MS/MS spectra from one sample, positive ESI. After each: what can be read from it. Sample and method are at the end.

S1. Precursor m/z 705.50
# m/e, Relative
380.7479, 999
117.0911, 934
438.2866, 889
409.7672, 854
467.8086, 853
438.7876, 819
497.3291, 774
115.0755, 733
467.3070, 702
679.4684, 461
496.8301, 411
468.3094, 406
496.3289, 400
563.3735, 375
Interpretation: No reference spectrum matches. Formula: undetermined. Fragments with one fitting formula: 117.0911 C6H13O2+, 115.0755 C6H11O2+. RT = 9.0 min

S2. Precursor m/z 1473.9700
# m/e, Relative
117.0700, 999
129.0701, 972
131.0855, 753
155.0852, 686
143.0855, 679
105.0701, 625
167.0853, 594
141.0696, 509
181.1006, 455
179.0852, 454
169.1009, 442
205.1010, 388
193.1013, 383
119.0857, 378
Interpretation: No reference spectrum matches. Formula: undetermined. Fragments with one fitting formula: 169.1009 C13H13+, 155.0852 C12H11+, 143.0855 C11H11+, 141.0696 C11H9+, 131.0855 C10H11+, 129.0701 C10H9+, 119.0857 C9H11+, 117.0700 C9H9+, 105.0701 C8H9+. RT = 7.8 min

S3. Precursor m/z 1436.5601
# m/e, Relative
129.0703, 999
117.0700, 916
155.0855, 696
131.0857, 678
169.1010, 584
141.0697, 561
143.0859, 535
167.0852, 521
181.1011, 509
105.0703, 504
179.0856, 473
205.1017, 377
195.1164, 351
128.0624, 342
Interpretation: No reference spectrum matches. Formula: undetermined. Fragments with one fitting formula: 169.1010 C13H13+, 155.0855 C12H11+, 143.0859 C11H11+, 141.0697 C11H9+, 131.0857 C10H11+, 129.0703 C10H9+, 117.0700 C9H9+, 105.0703 C8H9+. RT = 7.7 min

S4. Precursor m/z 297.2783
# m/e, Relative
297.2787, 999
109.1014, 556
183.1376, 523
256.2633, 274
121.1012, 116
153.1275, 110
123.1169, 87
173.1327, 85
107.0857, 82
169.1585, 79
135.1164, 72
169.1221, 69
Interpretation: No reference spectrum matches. Formula: undetermined. Fragments with one fitting formula: 169.1585 C11H21O+, 169.1221 C10H17O2+, 153.1275 C10H17O+, 123.1169 C9H15+, 109.1014 C8H13+. RT = 8.3 min

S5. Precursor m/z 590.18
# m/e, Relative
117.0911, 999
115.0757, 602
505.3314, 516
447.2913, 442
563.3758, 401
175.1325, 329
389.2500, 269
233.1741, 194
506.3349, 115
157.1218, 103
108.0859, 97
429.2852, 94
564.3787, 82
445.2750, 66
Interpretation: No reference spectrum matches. Formula: undetermined. Fragments with one fitting formula: 117.0911 C6H13O2+, 115.0757 C6H11O2+. RT = 9.8 min

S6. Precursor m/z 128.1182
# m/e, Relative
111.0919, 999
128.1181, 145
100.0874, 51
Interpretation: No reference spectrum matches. Formula: undetermined. Fragments with one fitting formula: 111.0919 C6H11N2+. RT = 11.5 min

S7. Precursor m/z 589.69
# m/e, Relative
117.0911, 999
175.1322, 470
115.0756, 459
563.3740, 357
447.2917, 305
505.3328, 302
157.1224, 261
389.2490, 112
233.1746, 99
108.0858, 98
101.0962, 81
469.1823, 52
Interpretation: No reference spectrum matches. Formula: undetermined. Fragments with one fitting formula: 157.1224 C9H17O2+, 117.0911 C6H13O2+, 115.0756 C6H11O2+, 101.0962 C6H13O+. RT = 9.7 min

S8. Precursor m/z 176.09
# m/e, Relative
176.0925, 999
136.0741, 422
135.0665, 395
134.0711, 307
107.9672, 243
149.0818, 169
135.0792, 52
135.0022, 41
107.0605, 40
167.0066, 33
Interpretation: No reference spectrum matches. Formula: undetermined. Fragments with one fitting formula: 107.0605 C6H7N2+. RT = 10.9 min

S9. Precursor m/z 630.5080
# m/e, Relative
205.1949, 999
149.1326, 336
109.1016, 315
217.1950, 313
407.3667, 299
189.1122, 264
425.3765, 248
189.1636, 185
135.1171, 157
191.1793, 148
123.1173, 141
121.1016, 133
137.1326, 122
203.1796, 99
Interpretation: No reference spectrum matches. Formula: undetermined. Fragments with one fitting formula: 149.1326 C11H17+, 137.1326 C10H17+, 135.1171 C10H15+, 123.1173 C9H15+, 109.1016 C8H13+. RT = 8.0 min

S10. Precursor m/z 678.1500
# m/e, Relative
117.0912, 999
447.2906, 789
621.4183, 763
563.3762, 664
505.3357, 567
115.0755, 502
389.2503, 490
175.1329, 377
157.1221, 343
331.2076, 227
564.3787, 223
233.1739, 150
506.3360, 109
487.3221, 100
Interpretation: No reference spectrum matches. Formula: undetermined. Fragments with one fitting formula: 157.1221 C9H17O2+, 117.0912 C6H13O2+, 115.0755 C6H11O2+. RT = 8.8 min

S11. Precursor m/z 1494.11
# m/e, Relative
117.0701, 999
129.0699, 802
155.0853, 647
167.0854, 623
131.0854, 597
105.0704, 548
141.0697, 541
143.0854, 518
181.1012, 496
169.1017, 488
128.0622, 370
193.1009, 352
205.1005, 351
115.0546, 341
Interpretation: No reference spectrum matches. Formula: undetermined. Fragments with one fitting formula: 169.1017 C13H13+, 155.0853 C12H11+, 143.0854 C11H11+, 141.0697 C11H9+, 131.0854 C10H11+, 129.0699 C10H9+, 117.0701 C9H9+, 115.0546 C9H7+, 105.0704 C8H9+. RT = 7.8 min

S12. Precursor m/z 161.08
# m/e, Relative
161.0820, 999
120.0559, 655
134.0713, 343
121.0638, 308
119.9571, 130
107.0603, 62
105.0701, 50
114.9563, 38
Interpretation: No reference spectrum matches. Formula: undetermined. Fragments with one fitting formula: 107.0603 C6H7N2+. RT = 11.3 min

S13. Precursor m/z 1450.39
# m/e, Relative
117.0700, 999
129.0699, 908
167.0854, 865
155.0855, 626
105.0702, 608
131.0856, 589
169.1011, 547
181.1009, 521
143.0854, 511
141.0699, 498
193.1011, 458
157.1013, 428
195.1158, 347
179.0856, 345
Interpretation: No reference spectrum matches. Formula: undetermined. Fragments with one fitting formula: 169.1011 C13H13+, 157.1013 C12H13+, 155.0855 C12H11+, 143.0854 C11H11+, 141.0699 C11H9+, 131.0856 C10H11+, 129.0699 C10H9+, 117.0700 C9H9+, 105.0702 C8H9+. RT = 7.7 min

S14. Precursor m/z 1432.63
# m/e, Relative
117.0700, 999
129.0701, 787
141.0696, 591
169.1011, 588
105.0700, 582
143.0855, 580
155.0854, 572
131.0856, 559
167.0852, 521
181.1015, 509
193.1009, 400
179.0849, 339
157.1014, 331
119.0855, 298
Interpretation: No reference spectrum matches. Formula: undetermined. Fragments with one fitting formula: 169.1011 C13H13+, 157.1014 C12H13+, 155.0854 C12H11+, 143.0855 C11H11+, 141.0696 C11H9+, 131.0856 C10H11+, 129.0701 C10H9+, 119.0855 C9H11+, 117.0700 C9H9+, 105.0700 C8H9+. RT = 7.8 min

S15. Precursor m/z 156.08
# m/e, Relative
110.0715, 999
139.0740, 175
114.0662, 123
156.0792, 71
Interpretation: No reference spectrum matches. Formula: undetermined. RT = 11.5 min

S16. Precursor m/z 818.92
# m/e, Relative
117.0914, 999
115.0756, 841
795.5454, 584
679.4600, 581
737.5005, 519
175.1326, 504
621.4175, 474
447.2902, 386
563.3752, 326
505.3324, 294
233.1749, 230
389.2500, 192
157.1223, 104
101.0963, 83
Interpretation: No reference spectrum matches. Formula: undetermined. Fragments with one fitting formula: 157.1223 C9H17O2+, 117.0914 C6H13O2+, 115.0756 C6H11O2+, 101.0963 C6H13O+. RT = 10.3 min

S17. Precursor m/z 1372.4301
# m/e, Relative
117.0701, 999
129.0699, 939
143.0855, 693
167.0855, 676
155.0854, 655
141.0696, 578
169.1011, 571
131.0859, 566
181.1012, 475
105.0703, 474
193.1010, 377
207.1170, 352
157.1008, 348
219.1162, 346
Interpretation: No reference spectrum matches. Formula: undetermined. Fragments with one fitting formula: 169.1011 C13H13+, 157.1008 C12H13+, 155.0854 C12H11+, 143.0855 C11H11+, 141.0696 C11H9+, 131.0859 C10H11+, 129.0699 C10H9+, 117.0701 C9H9+, 105.0703 C8H9+. RT = 7.6 min

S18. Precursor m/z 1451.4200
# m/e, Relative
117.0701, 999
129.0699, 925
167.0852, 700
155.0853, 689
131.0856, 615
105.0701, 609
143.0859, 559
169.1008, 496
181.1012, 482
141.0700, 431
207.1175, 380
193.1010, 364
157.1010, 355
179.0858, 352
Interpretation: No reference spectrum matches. Formula: undetermined. Fragments with one fitting formula: 169.1008 C13H13+, 157.1010 C12H13+, 155.0853 C12H11+, 143.0859 C11H11+, 141.0700 C11H9+, 131.0856 C10H11+, 129.0699 C10H9+, 117.0701 C9H9+, 105.0701 C8H9+. RT = 7.8 min

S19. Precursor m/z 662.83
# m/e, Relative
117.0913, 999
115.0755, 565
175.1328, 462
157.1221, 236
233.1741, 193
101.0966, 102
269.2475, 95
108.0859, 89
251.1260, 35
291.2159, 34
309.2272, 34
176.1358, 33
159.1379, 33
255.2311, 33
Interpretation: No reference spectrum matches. Formula: undetermined. Fragments with one fitting formula: 157.1221 C9H17O2+, 117.0913 C6H13O2+, 115.0755 C6H11O2+, 101.0966 C6H13O+. RT = 8.6 min

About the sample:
The study covers: Homo sapiens, Felis catus
MS platform: qExactive
Run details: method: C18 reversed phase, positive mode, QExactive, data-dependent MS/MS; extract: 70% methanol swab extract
Dataset: Fermentation Festival Samples GNPS
